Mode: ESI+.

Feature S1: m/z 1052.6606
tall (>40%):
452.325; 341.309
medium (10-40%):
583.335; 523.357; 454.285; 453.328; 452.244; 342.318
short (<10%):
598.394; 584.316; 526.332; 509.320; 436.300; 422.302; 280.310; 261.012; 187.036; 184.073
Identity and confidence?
A weak lead: LPC 18:3, C26H48NO7P, [2M+NH4]+. This ion alone may not settle the call. Confidence 0.52. Retention 7.1 min.
Fragment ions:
- m/z 342.318 C24H40N+

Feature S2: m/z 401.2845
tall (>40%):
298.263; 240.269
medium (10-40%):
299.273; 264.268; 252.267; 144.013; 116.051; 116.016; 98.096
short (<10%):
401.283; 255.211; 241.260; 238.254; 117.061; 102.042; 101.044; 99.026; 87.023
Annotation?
Ion C21H41N2O3S+, likely [M+H]+ of C21H40N2O3S; structure open. Confidence 0.76. Retention 8.3 min.
Fragment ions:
- m/z 98.096 C6H12N+
- m/z 99.026 C5H7S+
- m/z 101.044 C5H9S+
- m/z 116.016 C4H6NOS+
- m/z 144.013 C5H6NO2S+
- m/z 238.254 C16H32N+
- m/z 240.269 C16H34N+
- m/z 252.267 C17H34N+
- m/z 255.211 C19H27+
- m/z 264.268 C18H34N+
- m/z 299.273 C19H39S+
- m/z 401.283 C21H41N2O3S+ (precursor)
Possible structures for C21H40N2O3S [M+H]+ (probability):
- CCCCCCCCCCCCCCCC1NC(C(=O)NCC(=O)O)CS1 (in silico), p=0.18
- none of these, p=0.82

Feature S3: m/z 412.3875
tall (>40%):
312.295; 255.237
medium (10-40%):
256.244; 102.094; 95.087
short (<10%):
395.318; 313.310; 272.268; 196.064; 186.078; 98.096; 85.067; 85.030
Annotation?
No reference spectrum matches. Formula: undetermined. Fragments with one fitting formula: 98.096 C6H12N+, 95.087 C7H11+. Retention 7.2 min.

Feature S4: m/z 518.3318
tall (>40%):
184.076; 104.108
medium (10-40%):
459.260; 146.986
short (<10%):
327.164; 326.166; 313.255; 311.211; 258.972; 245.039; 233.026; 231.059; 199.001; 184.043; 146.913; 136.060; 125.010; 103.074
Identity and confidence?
A weak lead: LPC 18:3, C26H48NO7P, [M+H]+. This scan alone may not settle the call. Confidence 0.51. Retention 7.6 min.
Fragment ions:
- m/z 103.074 C5H11O2+
- m/z 104.108 C5H14NO+
- m/z 136.060 C4H10NO4+
- m/z 184.076 C12H10NO+

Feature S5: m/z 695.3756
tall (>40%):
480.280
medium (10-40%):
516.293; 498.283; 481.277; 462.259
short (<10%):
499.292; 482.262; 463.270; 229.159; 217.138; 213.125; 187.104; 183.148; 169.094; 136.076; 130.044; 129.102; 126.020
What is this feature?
Tentative composition C32H59N2O12S+. This ion alone may not settle the call. Confidence 0.53. Retention 4.1 min.
Fragment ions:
- m/z 129.102 C6H13N2O+
- m/z 136.076 C8H10NO+
- m/z 183.148 C10H19N2O+
- m/z 217.138 C10H21N2OS+
- m/z 229.159 C16H21O+
- m/z 462.259 C18H40NO12+
- m/z 480.280 C22H42NO10+
- m/z 482.262 C21H40NO11+

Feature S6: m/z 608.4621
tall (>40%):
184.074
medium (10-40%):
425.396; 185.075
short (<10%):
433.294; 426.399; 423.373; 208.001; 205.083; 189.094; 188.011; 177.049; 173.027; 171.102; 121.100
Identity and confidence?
Likely the lipid LPC 24:0 (C32H66NO7P, [M+H]+). Confidence 0.73. Retention 9.2 min.
Fragment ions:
- m/z 121.100 C9H13+
- m/z 171.102 C9H15O3+
- m/z 425.396 C27H53O3+

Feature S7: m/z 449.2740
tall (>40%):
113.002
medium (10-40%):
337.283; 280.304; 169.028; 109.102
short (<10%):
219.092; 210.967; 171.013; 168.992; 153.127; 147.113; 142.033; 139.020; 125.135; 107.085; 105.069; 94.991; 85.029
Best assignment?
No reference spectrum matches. Formula: undetermined. Fragments with one fitting formula: 109.102 C8H13+, 85.029 C4H5O2+. Retention 7.1 min.

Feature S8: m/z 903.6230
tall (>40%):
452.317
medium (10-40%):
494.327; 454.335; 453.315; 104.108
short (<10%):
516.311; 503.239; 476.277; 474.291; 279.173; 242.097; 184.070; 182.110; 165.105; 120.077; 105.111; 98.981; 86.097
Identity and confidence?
The ion at 452.317 would be the monomer if this is a proton-bound dimer. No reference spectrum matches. Formula: undetermined. Fragments with one fitting formula: 104.108 C5H14NO+, 86.097 C5H12N+. Possible markers: 104.108 (choline). Retention 6.3 min.

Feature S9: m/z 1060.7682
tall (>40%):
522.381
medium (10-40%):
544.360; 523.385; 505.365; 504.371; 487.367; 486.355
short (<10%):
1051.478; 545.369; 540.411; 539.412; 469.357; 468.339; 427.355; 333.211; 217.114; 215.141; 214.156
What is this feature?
Ion formula C60H106N3O12+; adduct and structure open. This ion alone may not settle the call. Much of the strong signal is not assigned to this ion. Retention 5.6 min.

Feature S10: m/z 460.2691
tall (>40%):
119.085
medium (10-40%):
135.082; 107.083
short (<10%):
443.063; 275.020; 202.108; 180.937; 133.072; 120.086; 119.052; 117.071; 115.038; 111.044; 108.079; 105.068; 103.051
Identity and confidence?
Tentative composition C26H38NO6+. This scan alone may not settle the call. Confidence 0.70. Retention 6.0 min.
Fragment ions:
- m/z 111.044 C6H7O2+
- m/z 115.038 C5H7O3+
- m/z 117.071 C9H9+
- m/z 119.085 C9H11+
- m/z 202.108 C9H16NO4+

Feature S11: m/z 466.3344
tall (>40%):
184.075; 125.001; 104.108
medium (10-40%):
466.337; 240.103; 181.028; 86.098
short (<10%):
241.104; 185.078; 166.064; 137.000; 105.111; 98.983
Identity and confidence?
Ion formula C23H49NO6P+; adduct and structure open. Retention 6.6 min.

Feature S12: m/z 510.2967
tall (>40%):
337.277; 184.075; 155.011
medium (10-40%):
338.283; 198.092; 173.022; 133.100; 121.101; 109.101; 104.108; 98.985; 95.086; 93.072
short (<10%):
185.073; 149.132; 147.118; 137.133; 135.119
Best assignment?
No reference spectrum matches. Formula: undetermined. Fragments with one fitting formula: 137.133 C10H17+, 135.119 C10H15+, 104.108 C5H14NO+, 95.086 C7H11+. Possible markers: 104.108 (choline). Retention 6.6 min.

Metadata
Organism: Mus musculus
Instrument: maXis
Study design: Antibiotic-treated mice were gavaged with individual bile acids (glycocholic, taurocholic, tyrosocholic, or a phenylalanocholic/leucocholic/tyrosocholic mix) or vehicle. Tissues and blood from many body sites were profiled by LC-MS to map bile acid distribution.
Material: stomach
Treatment: gavage of phenylalanocholic, leucocholic and tyrosocholic acid mix
Background: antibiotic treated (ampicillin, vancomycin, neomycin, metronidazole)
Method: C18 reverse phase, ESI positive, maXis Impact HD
Health: healthy
Extract: methanol-water (7:3)
Data set: Antibiotic Mice All Tissue
Tags: Antibiotics, Bile Acids, Mice tissue
Accession: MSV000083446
